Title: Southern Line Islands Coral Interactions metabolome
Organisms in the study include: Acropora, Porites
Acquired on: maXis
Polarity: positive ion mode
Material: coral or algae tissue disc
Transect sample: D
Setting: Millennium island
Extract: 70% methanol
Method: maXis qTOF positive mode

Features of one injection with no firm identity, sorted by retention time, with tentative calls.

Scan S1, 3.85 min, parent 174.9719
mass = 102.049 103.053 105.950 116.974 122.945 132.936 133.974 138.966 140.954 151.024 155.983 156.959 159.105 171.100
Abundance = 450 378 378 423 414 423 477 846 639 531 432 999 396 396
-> Reads as inorganic or metal-containing ion. A better scan would help confirm this. (p = 0.72)

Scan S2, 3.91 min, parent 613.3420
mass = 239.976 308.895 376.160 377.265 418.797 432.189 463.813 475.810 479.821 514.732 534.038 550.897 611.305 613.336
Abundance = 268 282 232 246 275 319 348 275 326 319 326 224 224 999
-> Ion formula probably C26H54NaO14+. This ion alone may not settle the call. Much of the strong signal is not assigned to this ion.

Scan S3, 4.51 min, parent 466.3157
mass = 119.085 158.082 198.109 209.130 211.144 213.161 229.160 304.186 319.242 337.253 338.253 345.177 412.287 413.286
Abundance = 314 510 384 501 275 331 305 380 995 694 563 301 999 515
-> Ion formula probably C26H44NO6+. Likely class: Steroids and steroid derivatives. (p = 0.90).
Peaks:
- 119.085 = C9H11+
- 158.082 = C7H12NO3+
- 209.130 = C16H17+
- 213.161 = C16H21+
- 229.160 = C16H21O+
- 319.242 = C24H31+
- 337.253 = C24H33O+
- 338.253 = C16H36NO6+
- 412.287 = C26H38NO3+
- 413.286 = C23H41O6+

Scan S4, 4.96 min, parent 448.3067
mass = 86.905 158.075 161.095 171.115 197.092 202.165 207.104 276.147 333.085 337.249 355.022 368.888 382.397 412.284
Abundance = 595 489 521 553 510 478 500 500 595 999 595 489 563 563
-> Ion formula probably C26H42NO5+. Much of the strong signal is not assigned to this ion.

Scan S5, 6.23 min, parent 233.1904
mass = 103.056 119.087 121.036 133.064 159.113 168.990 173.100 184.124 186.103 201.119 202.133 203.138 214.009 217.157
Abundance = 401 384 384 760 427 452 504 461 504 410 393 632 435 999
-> Ion formula probably C16H25O+. Much of the strong signal is not assigned to this ion.

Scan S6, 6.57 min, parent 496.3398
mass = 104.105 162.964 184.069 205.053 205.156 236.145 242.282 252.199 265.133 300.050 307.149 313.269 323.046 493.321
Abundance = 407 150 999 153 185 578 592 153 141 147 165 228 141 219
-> Ion formula probably C24H51NO7P+.

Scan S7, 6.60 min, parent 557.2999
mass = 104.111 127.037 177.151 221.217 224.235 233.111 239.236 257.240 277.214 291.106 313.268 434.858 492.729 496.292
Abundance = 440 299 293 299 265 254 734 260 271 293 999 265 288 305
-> Ion formula probably C25H49O11S+.

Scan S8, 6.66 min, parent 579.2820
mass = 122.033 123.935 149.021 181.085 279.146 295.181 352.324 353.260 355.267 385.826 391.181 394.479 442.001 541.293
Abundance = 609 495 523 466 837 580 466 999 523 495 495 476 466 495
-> Ion formula probably C25H48NaO11S+. A better scan would help confirm this.

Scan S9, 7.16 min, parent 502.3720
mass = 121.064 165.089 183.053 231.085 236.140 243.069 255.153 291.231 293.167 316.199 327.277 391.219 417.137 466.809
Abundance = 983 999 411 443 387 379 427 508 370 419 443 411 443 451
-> Ion formula probably C27H52NO7+. A better scan would help confirm this. Much of the strong signal is not assigned to this ion.

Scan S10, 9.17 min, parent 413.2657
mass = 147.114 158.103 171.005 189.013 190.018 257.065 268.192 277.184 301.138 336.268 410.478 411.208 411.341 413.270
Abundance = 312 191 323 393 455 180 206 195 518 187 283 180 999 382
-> Ion formula probably C24H38NaO4+. Much of the strong signal is not assigned to this ion.

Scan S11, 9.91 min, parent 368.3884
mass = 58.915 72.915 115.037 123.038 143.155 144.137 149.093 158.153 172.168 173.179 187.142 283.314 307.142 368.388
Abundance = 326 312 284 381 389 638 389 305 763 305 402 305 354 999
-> Ion formula probably C24H50NO+. Much of the strong signal is not assigned to this ion.

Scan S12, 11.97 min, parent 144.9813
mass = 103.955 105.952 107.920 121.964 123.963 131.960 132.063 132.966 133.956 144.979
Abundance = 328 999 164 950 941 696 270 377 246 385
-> Reads as inorganic or metal-containing ion. (p = 0.80)
